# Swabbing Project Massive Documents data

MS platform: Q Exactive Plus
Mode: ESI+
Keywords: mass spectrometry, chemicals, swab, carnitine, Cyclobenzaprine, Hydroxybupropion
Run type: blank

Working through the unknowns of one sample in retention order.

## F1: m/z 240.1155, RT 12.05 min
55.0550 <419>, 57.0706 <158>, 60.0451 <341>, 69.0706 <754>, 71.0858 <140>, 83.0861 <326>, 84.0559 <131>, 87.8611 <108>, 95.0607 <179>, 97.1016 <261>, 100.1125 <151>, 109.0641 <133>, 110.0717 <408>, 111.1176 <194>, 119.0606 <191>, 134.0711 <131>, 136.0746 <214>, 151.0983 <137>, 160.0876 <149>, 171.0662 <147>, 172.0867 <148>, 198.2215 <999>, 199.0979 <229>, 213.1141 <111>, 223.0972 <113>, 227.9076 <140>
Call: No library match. No confident formula. By mass alone: 111.1176 C8H15+, 100.1125 C6H14N+, 97.1016 C7H13+, 95.0607 C5H7N2+, 83.0861 C6H11+, 71.0858 C5H11+, 69.0706 C5H9+, 60.0451 C2H6NO+, 57.0706 C4H9+, 55.0550 C4H7+.

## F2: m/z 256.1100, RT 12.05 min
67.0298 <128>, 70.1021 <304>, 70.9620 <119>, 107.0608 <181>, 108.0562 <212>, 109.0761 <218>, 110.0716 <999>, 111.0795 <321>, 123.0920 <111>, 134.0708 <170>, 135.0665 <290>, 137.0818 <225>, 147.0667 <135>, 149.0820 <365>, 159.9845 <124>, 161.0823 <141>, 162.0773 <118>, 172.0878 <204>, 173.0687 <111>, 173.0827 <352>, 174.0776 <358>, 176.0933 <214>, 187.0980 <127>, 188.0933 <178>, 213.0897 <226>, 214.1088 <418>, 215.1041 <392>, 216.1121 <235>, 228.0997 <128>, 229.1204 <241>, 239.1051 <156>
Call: Reads as inorganic or metal-containing ion. A better scan would help confirm this. Confidence 0.78.

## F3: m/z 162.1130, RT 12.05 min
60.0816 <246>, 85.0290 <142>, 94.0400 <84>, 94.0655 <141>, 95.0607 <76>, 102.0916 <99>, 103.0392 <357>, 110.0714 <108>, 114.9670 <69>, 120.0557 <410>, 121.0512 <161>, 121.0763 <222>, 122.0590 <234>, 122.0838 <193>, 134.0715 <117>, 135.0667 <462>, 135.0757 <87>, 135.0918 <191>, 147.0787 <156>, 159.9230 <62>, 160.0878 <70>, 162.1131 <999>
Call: Composition C7H16NO3+; not identified further.

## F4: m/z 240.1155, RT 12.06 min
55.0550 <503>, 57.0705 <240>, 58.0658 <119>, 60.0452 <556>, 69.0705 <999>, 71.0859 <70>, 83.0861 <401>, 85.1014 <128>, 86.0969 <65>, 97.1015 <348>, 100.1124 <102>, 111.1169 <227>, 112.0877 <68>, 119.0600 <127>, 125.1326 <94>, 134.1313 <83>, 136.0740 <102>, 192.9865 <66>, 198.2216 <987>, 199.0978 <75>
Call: Ion C13H19ClNO+, likely [M+H]+ of C13H18ClNO; structure open. A better scan would help confirm this. Confidence 0.73.
Fragment ions: 125.1326 C9H17+ loss of C4H2ClNO; 111.1169 C8H15+ loss of C5H4ClNO; 100.1124 C6H14N+ loss of C7H5ClO; 97.1015 C7H13+ loss of C6H6ClNO; 86.0969 C5H12N+ loss of C8H7ClO; 85.1014 C6H13+ loss of C7H6ClNO; 83.0861 C6H11+ loss of C7H8ClNO; 71.0859 C5H11+ loss of C8H8ClNO; 69.0705 C5H9+ loss of C8H10ClNO; 60.0452 C2H6NO+ loss of C11H13Cl; 58.0658 C3H8N+ loss of C10H11ClO; 57.0705 C4H9+ loss of C9H10ClNO; 55.0550 C4H7+ loss of C9H12ClNO

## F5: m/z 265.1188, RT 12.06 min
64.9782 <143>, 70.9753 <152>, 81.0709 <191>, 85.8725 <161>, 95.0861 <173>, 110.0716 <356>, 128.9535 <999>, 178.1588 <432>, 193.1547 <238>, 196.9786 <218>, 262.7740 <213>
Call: Ion formula probably C13H17N2O4+. A better scan would help confirm this.

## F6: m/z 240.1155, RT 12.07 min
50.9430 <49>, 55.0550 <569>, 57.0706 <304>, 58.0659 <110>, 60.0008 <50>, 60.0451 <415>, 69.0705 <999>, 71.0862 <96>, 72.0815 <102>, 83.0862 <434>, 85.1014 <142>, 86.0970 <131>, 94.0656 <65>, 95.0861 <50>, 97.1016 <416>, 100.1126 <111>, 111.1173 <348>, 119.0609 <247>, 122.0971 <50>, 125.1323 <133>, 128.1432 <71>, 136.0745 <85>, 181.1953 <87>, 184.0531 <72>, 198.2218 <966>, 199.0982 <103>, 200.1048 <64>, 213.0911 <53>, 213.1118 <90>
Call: Ion C13H19ClNO+, likely [M+H]+ of C13H18ClNO; structure open. A better scan would help confirm this. Confidence 0.73.
Fragment ions: 184.0531 C9H11ClNO+ loss of C4H8; 125.1323 C9H17+ loss of C4H2ClNO; 122.0971 C8H12N+ loss of C5H7ClO; 111.1173 C8H15+ loss of C5H4ClNO; 100.1126 C6H14N+ loss of C7H5ClO; 97.1016 C7H13+ loss of C6H6ClNO; 95.0861 C7H11+ loss of C6H8ClNO; 94.0656 C6H8N+ loss of C7H11ClO; 86.0970 C5H12N+ loss of C8H7ClO; 85.1014 C6H13+ loss of C7H6ClNO; 83.0862 C6H11+ loss of C7H8ClNO; 72.0815 C4H10N+ loss of C9H9ClO; 71.0862 C5H11+ loss of C8H8ClNO; 69.0705 C5H9+ loss of C8H10ClNO; 60.0451 C2H6NO+ loss of C11H13Cl; 58.0659 C3H8N+ loss of C10H11ClO; 57.0706 C4H9+ loss of C9H10ClNO; 55.0550 C4H7+ loss of C9H12ClNO

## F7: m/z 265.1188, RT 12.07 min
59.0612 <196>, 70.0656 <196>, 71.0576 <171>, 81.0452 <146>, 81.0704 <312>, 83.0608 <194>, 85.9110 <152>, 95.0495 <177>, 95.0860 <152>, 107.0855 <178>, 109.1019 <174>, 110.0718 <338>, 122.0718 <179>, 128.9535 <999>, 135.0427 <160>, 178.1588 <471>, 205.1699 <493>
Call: Ion formula probably C13H17N2O4+. A better scan would help confirm this.

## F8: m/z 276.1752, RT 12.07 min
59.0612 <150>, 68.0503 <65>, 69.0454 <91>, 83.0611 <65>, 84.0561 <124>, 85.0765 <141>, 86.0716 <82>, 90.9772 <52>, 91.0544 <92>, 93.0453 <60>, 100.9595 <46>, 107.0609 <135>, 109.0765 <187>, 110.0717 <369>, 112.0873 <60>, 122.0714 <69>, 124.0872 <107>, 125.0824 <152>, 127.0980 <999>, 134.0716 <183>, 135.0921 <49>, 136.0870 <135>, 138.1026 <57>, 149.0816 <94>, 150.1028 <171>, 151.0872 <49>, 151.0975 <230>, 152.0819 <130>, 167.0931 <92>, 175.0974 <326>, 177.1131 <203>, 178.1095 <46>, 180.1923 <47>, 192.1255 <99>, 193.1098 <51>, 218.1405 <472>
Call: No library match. No confident formula. By mass alone: 91.0544 C7H7+, 85.0765 C4H9N2+, 83.0611 C4H7N2+, 69.0454 C3H5N2+, 68.0503 C4H6N+, 59.0612 C2H7N2+.

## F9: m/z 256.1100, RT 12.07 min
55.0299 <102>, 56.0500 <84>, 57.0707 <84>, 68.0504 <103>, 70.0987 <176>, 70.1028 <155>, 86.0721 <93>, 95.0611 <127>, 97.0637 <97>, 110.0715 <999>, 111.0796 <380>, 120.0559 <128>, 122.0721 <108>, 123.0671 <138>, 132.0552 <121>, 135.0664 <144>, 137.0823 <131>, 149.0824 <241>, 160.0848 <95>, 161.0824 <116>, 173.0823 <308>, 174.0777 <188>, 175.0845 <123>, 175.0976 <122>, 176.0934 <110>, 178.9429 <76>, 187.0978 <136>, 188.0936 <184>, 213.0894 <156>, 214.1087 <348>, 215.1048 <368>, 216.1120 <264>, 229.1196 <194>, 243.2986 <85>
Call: Reads as inorganic or metal-containing ion. A better scan would help confirm this. Confidence 0.78.

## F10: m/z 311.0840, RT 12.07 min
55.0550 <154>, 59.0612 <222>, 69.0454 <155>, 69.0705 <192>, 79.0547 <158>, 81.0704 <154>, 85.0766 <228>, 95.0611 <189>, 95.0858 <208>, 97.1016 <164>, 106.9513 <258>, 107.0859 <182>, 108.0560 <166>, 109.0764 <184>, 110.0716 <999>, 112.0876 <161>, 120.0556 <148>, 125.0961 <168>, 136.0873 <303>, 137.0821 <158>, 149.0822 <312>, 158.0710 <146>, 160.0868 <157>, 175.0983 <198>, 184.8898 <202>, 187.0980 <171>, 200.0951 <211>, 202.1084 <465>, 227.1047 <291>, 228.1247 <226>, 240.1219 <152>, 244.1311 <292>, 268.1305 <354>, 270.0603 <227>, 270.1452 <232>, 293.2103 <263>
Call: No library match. No confident formula. By mass alone: 158.0710 C9H8N3+, 109.0764 C6H9N2+, 107.0859 C8H11+, 97.1016 C7H13+, 95.0858 C7H11+, 95.0611 C5H7N2+, 85.0766 C4H9N2+, 81.0704 C6H9+, 79.0547 C6H7+, 69.0705 C5H9+, 69.0454 C3H5N2+, 59.0612 C2H7N2+, 55.0550 C4H7+.

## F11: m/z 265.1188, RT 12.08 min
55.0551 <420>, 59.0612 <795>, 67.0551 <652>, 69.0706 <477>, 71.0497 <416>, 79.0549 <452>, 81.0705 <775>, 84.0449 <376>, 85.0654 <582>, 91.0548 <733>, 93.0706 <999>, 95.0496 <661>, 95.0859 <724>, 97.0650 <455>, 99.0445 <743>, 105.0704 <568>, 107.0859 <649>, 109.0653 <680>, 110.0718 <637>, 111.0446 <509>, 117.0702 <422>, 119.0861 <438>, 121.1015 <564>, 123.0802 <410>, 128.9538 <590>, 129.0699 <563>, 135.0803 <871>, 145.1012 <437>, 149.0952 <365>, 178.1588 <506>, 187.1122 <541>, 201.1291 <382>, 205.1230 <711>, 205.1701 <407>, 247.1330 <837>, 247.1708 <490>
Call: Ion formula probably C13H17N2O4+. A better scan would help confirm this. Confidence 0.85.
Fragment ions: 149.0952 C10H13O+ loss of C3H4N2O3; 145.1012 C11H13+ loss of C2H4N2O4; 135.0803 C9H11O+ loss of C4H6N2O3; 129.0699 C10H9+ loss of C3H8N2O4; 123.0802 C8H11O+ loss of C5H6N2O3; 121.1015 C9H13+ loss of C4H4N2O4; 119.0861 C9H11+ loss of C4H6N2O4; 117.0702 C9H9+ loss of C4H8N2O4; 111.0446 C6H7O2+ loss of C7H10N2O2; 109.0653 C7H9O+ loss of C6H8N2O3; 107.0859 C8H11+ loss of C5H6N2O4; 105.0704 C8H9+ loss of C5H8N2O4; 99.0445 C5H7O2+ loss of C8H10N2O2; 97.0650 C6H9O+ loss of C7H8N2O3; 95.0859 C7H11+ loss of C6H6N2O4; 95.0496 C6H7O+ loss of C7H10N2O3; 93.0706 C7H9+ loss of C6H8N2O4; 91.0548 C7H7+ loss of C6H10N2O4; 85.0654 C5H9O+ loss of C8H8N2O3; 84.0449 C4H6NO+ loss of C9H11NO3; 81.0705 C6H9+ loss of C7H8N2O4; 79.0549 C6H7+ loss of C7H10N2O4; 71.0497 C4H7O+ loss of C9H10N2O3; 69.0706 C5H9+ loss of C8H8N2O4; 67.0551 C5H7+ loss of C8H10N2O4; 59.0612 C2H7N2+; 55.0551 C4H7+

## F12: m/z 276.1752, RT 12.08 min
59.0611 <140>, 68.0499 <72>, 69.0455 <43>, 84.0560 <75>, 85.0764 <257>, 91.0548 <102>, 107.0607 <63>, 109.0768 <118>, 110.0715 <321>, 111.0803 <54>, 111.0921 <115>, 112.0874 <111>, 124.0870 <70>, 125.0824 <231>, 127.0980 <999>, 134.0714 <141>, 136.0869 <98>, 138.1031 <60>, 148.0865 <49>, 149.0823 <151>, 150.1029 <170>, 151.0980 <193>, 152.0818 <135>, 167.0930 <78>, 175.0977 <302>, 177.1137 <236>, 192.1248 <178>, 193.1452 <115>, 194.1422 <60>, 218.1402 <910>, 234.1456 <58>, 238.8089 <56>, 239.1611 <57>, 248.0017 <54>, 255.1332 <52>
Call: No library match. No confident formula. By mass alone: 111.0921 C6H11N2+, 91.0548 C7H7+, 85.0764 C4H9N2+, 68.0499 C4H6N+, 59.0611 C2H7N2+.

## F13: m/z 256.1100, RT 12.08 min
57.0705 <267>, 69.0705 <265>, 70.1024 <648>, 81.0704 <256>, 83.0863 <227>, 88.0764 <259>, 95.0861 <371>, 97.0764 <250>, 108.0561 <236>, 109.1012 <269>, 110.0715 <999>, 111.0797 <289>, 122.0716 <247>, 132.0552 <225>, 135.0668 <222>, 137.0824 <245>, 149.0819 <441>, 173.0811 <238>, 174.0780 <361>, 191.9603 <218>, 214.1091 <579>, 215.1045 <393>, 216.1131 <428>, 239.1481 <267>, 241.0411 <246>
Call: Reads as inorganic or metal-containing ion. A better scan would help confirm this. Confidence 0.78.

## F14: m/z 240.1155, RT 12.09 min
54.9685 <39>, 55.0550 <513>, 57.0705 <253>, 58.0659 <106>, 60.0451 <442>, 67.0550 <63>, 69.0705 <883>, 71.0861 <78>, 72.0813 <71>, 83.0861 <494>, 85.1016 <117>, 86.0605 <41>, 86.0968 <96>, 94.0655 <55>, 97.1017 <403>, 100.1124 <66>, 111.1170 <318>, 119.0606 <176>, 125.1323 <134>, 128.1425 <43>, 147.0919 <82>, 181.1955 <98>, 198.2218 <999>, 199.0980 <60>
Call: Ion C13H19ClNO+, likely [M+H]+ of C13H18ClNO; structure open. A better scan would help confirm this. Confidence 0.73.
Fragment ions: 125.1323 C9H17+ loss of C4H2ClNO; 111.1170 C8H15+ loss of C5H4ClNO; 100.1124 C6H14N+ loss of C7H5ClO; 97.1017 C7H13+ loss of C6H6ClNO; 94.0655 C6H8N+ loss of C7H11ClO; 86.0968 C5H12N+ loss of C8H7ClO; 86.0605 C4H8NO+ loss of C9H11Cl; 85.1016 C6H13+ loss of C7H6ClNO; 83.0861 C6H11+ loss of C7H8ClNO; 72.0813 C4H10N+ loss of C9H9ClO; 71.0861 C5H11+ loss of C8H8ClNO; 69.0705 C5H9+ loss of C8H10ClNO; 67.0550 C5H7+ loss of C8H12ClNO; 60.0451 C2H6NO+ loss of C11H13Cl; 58.0659 C3H8N+ loss of C10H11ClO; 57.0705 C4H9+ loss of C9H10ClNO; 55.0550 C4H7+ loss of C9H12ClNO

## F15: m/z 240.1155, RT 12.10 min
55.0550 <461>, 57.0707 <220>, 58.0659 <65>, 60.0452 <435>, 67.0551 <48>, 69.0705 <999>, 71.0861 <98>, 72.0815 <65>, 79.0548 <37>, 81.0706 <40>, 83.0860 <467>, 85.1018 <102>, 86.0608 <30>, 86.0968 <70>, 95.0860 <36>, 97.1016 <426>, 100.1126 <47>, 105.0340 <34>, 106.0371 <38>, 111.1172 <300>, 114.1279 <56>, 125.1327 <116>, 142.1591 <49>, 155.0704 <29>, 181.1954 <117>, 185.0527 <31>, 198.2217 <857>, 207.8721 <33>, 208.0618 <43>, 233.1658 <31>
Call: Ion C13H19ClNO+, likely [M+H]+ of C13H18ClNO; structure open. A better scan would help confirm this. Confidence 0.73.
Fragment ions: 125.1327 C9H17+ loss of C4H2ClNO; 114.1279 C7H16N+ loss of C6H3ClO; 111.1172 C8H15+ loss of C5H4ClNO; 100.1126 C6H14N+ loss of C7H5ClO; 97.1016 C7H13+ loss of C6H6ClNO; 86.0968 C5H12N+ loss of C8H7ClO; 85.1018 C6H13+ loss of C7H6ClNO; 83.0860 C6H11+ loss of C7H8ClNO; 72.0815 C4H10N+ loss of C9H9ClO; 71.0861 C5H11+ loss of C8H8ClNO; 69.0705 C5H9+ loss of C8H10ClNO; 67.0551 C5H7+ loss of C8H12ClNO; 60.0452 C2H6NO+ loss of C11H13Cl; 58.0659 C3H8N+ loss of C10H11ClO; 57.0707 C4H9+ loss of C9H10ClNO; 55.0550 C4H7+ loss of C9H12ClNO
